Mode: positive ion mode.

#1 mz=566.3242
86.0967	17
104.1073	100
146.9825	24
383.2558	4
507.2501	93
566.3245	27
A weak lead: LPC 20:4, C28H50NO7P, [M+Na]+. tR 1.2 min. Collision energy 30.
Assigned peaks: 86.0967: C5H12N+; 104.1073: C5H14NO+; 146.9825: C2H5NaO4P+; 507.2501: C25H41NaO7P+ loss of C3H9N; 566.3245: C28H50NNaO7P+ (precursor)

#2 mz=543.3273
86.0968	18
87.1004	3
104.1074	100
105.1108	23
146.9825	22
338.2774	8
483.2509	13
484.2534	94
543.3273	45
Likely the lipid LPC 18:2 (C26H50NO7P, [M+Na]+). What was isolated is the M+1 isotope of that ion. tR 1.2 min. Collision energy 30.

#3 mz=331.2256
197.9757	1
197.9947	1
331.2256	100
Composition C19H32NaO3+; not identified further. Another ion of the same compound would help confirm this. tR 1.7 min. Collision energy 30.

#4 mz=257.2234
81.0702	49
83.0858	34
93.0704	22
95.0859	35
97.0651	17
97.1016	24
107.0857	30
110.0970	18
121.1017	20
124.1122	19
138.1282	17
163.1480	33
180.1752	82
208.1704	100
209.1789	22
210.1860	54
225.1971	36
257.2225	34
Tentative composition C14H29N2O2+. This spectrum alone may not be enough to confirm it. tR 0.7 min. Collision energy 30.
Assigned peaks: 81.0702: C6H9+; 83.0858: C6H11+; 93.0704: C7H9+; 95.0859: C7H11+; 97.0651: C6H9O+; 97.1016: C7H13+; 107.0857: C8H11+; 110.0970: C7H12N+; 121.1017: C9H13+; 124.1122: C8H14N+; 138.1282: C9H16N+; 163.1480: C12H19+ loss of C2H10N2O2; 180.1752: C12H22N+ loss of C2H7NO2; 208.1704: C13H22NO+ loss of CH7NO; 210.1860: C13H24NO+ loss of CH5NO; 225.1971: C13H25N2O+ loss of CH4O; 257.2225: C14H29N2O2+ (precursor)
Possible structures (probability): tetradecanediamide, NC(=O)CCCCCCCCCCCCC(N)=O as [M+H]+ (32%); 13-cyanotridecanoic acid, N#CCCCCCCCCCCCCC(=O)O as [M+NH4]+ (5%); something else (63%)

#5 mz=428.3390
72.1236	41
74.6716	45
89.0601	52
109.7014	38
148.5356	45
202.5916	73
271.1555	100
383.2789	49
Tentative composition C24H46NO5+. Much of the strong signal is not assigned to this ion. tR 1.4 min. Collision energy 30.

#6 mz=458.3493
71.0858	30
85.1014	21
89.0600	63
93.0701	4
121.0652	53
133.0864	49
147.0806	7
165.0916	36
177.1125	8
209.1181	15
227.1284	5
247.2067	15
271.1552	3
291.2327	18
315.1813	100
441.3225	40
[M+NH4]+ of C25H44O6; a weak lead is CCCCCCCCCc1ccc(OCCOCCOCCOCCOCCO)cc1 or something close to it. tR 1.6 min. Collision energy 30.
Assigned peaks: 71.0858: C5H11+; 85.1014: C6H13+; 93.0701: C7H9+; 121.0652: C8H9O+; 147.0806: C10H11O+; 165.0916: C10H13O2+; 209.1181: C12H17O3+; 227.1284: C12H19O4+; 247.2067: C17H27O+; 315.1813: C16H27O6+; 441.3225: C25H45O6+ loss of NH3
Possible structures for C25H44O6 [M+NH4]+ (probability): CCCCCCC(C)(C)c1ccc(OCCOCCOCCOCCOCCO)cc1 (28%); CCCCCCCCCc1ccc(OCCOCCOCCOCCOCCO)cc1 (14%); something else (58%)

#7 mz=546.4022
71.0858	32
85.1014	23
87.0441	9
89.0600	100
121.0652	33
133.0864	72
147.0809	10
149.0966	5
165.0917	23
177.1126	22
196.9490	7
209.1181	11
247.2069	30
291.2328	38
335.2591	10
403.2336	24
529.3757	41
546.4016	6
[M+NH4]+ of C29H52O8; a weak lead is CCCCCCCCCc1ccc(OCCOCCOCCOCCOCCOCCOCCO)cc1 or something close to it. Class: Benzene and substituted derivatives. tR 1.6 min. Collision energy 30.
Assigned peaks: 71.0858: C5H11+; 85.1014: C6H13+; 87.0441: C4H7O2+; 121.0652: C8H9O+; 147.0809: C10H11O+; 149.0966: C10H13O+; 165.0917: C10H13O2+; 209.1181: C12H17O3+; 247.2069: C17H27O+; 291.2328: C19H31O2+; 403.2336: C20H35O8+; 529.3757: C29H53O8+ loss of NH3; 546.4016: C29H56NO8+ (precursor)
Possible structures for C29H52O8 [M+NH4]+ (probability): CCCCCCCCCc1ccc(OCCOCCOCCOCCOCCOCCOCCO)cc1 (22%); CCCCCCC(C)(C)c1ccc(OCCOCCOCCOCCOCCOCCOCCO)cc1 (18%); something else (60%)

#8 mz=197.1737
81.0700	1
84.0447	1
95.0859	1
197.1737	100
Composition C12H22NO+; not identified further. What was isolated is the M+1 isotope of that ion. tR 1.1 min. Collision energy 30.

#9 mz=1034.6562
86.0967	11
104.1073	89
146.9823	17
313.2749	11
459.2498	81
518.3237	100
Low-mass fragments fit 104.1073 C5H14NO+, 86.0967 C5H12N+. Possible markers: 104.1073 (choline). No formula scored well. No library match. tR 1.4 min. Collision energy 30.

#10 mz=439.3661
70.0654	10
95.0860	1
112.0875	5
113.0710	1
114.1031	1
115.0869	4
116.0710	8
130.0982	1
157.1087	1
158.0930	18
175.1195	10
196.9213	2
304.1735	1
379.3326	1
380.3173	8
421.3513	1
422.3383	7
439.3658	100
A weak lead: FA 18:1 amide of arginine, C24H46N4O3, [M+H]+. tR 1.4 min. Collision energy 30.
Assigned peaks: 70.0654: C4H8N+; 95.0860: C7H11+; 112.0875: C5H10N3+; 114.1031: C5H12N3+; 115.0869: C5H11N2O+; 116.0710: C5H10NO2+; 130.0982: C5H12N3O+; 158.0930: C6H12N3O2+; 175.1195: C6H15N4O2+; 379.3326: C23H43N2O2+ loss of CH4N2O; 380.3173: C23H42NO3+ loss of CH5N3; 422.3383: C24H44N3O3+ loss of NH3; 439.3658: C24H47N4O3+ (precursor)

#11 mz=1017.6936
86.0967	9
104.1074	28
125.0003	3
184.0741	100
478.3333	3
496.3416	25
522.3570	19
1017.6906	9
Low-mass fragments fit 104.1074 C5H14NO+, 86.0967 C5H12N+. Possible markers: 104.1074 (choline). No formula scored well. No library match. tR 1.5 min. Collision energy 30.

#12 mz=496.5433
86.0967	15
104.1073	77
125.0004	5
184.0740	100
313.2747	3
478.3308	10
Low-mass fragments fit 104.1073 C5H14NO+, 86.0967 C5H12N+. Possible markers: 104.1073 (choline). No formula scored well. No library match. The spectrum may be mixed. tR 1.4 min. Collision energy 30.

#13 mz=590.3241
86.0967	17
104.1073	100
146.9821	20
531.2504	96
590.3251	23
A weak lead: LPC 22:6, C30H50NO7P, [M+Na]+. tR 1.1 min. Collision energy 30.
Assigned peaks: 86.0967: C5H12N+; 104.1073: C5H14NO+; 146.9821: C2H5NaO4P+; 531.2504: C27H41NaO7P+ loss of C3H9N; 590.3251: C30H50NNaO7P+ (precursor)

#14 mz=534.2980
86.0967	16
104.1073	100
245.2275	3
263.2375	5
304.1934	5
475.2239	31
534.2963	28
Likely the lipid LPC 16:0 (C24H50NO7P, [M+K]+). tR 1.5 min. Collision energy 30.
Assigned peaks: 86.0967: C5H12N+; 104.1073: C5H14NO+; 263.2375: C18H31O+; 475.2239: C21H41KO7P+ loss of C3H9N; 534.2963: C24H50KNO7P+ (precursor)

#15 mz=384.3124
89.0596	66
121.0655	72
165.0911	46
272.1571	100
Tentative composition C22H42NO4+. tR 1.3 min. Collision energy 30.
Assigned peaks: 121.0655: C8H9O+; 165.0911: C10H13O2+
Possible structures for C22H38O4 [M+NH4]+ (probability): 2-[2-(2-decoxyethoxy)ethoxy]ethoxybenzene, CCCCCCCCCCOCCOCCOCCOc1ccccc1 (28%); 2-[2-[2-(4-decylphenoxy)ethoxy]ethoxy]ethanol, CCCCCCCCCCc1ccc(OCCOCCOCCO)cc1 (in silico) (6%); something else (66%)

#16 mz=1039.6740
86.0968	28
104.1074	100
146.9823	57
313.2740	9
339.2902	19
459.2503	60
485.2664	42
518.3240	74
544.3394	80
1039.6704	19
Low-mass fragments fit 104.1074 C5H14NO+, 86.0968 C5H12N+. Possible markers: 104.1074 (choline), 86.0968 (leucine or isoleucine immonium). No formula scored well. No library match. tR 1.5 min. Collision energy 30.

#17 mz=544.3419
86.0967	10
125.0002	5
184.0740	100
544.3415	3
A weak lead: LPC 20:4, C28H50NO7P, [M+H]+. tR 1.1 min. Collision energy 30.
Assigned peaks: 86.0967: C5H12N+; 125.0002: C2H6O4P+; 184.0740: C5H15NO4P+; 544.3415: C28H51NO7P+ (precursor)

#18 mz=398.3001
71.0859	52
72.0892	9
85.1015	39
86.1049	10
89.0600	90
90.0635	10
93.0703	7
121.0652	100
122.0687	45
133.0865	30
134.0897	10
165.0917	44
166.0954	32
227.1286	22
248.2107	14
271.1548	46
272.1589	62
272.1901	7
Likely formula C23H40O5 ([M+H]+, ion C23H41O5+). What was isolated is the M+1 isotope of that ion. The spectrum may be mixed. tR 1.6 min. Collision energy 30.

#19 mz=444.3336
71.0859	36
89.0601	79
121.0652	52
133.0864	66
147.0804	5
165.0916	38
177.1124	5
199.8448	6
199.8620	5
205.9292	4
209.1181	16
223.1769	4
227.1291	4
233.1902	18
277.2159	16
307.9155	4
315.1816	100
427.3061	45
[M+NH4]+ of C24H42O6, probably CC(C)(C)CC(C)(C)c1ccc(OCCOCCOCCOCCOCCO)cc1. tR 1.3 min. Collision energy 30.
Assigned peaks: 71.0859: C5H11+ (piece *CC(C)(C)C); 121.0652: C8H9O+; 147.0804: C10H11O+; 165.0916: C10H13O2+; 209.1181: C12H17O3+; 227.1291: C12H19O4+; 233.1902: C16H25O+ (piece *CCOc1ccc(C(C)(C)CC(C)(C)C)cc1); 315.1816: C16H27O6+ (piece *c1ccc(OCCOCCOCCOCCOCCO)cc1); 427.3061: C24H43O6+ loss of NH3
Possible structures for C24H42O6 [M+NH4]+ (probability): CC(C)(C)CC(C)(C)c1ccc(OCCOCCOCCOCCOCCO)cc1 (75%); something else (25%)

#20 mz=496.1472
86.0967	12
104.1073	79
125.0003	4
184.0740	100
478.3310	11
Low-mass fragments fit 104.1073 C5H14NO+, 86.0967 C5H12N+. Possible markers: 104.1073 (choline). Tentative formulas, best first: C22H26NO12+ 0.92. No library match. The spectrum may be mixed. tR 1.4 min. Collision energy 30.

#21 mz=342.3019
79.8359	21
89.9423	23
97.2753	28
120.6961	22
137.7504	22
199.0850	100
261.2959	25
Tentative composition C20H40NO3+. This scan alone may not settle the call. Much of the strong signal is not assigned to this ion. tR 1.5 min. Collision energy 30.

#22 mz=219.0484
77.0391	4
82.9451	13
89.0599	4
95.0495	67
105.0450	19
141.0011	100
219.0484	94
[M+H]+ of C12H10O2S, probably Diphenylsulfone, O=S(=O)(c1ccccc1)c1ccccc1. tR 1.3 min. Collision energy 30.
Assigned peaks: 77.0391: C6H5+ phenyl; 95.0495: C6H7O+; 141.0011: C6H5O2S+ (piece *S(=O)(=O)c1ccccc1); 219.0484: C12H11O2S+ (precursor)
Possible structures for C12H10O2S [M+H]+ (probability): Diphenylsulfone, O=S(=O)(c1ccccc1)c1ccccc1 (89%); something else (11%)

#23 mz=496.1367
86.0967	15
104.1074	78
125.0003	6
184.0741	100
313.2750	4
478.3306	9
Low-mass fragments fit 104.1074 C5H14NO+, 86.0967 C5H12N+. Possible markers: 104.1074 (choline). No formula scored well. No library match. The spectrum may be mixed. tR 1.4 min. Collision energy 30.

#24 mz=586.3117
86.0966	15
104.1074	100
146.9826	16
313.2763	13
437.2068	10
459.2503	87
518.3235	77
Low-mass fragments fit 104.1074 C5H14NO+, 86.0966 C5H12N+. Possible markers: 104.1074 (choline), 86.0966 (leucine or isoleucine immonium). No formula scored well. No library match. tR 1.5 min. Collision energy 30.

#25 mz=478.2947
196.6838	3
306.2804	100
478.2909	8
Likely formula C23H44NO7P ([M+H]+, ion C23H45NO7P+). This scan alone may not settle the call. tR 0.8 min. Collision energy 30.
Assigned peaks: 306.2804: C20H36NO+; 478.2909: C23H45NO7P+ (precursor)
Possible structures for C23H44NO7P [M+H]+ (probability): GP-NAE 18:2, CCCCCC=CCC=CCCCCCCCC(=O)NCCOP(=O)(O)OCC(O)CO (31%); something else (69%)

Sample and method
Instrument: Thermo Q Exactive Plus Orbitrap
Method: CSH, positive mode
Run type: pooled QC
This injection: material: Jejunum
Study: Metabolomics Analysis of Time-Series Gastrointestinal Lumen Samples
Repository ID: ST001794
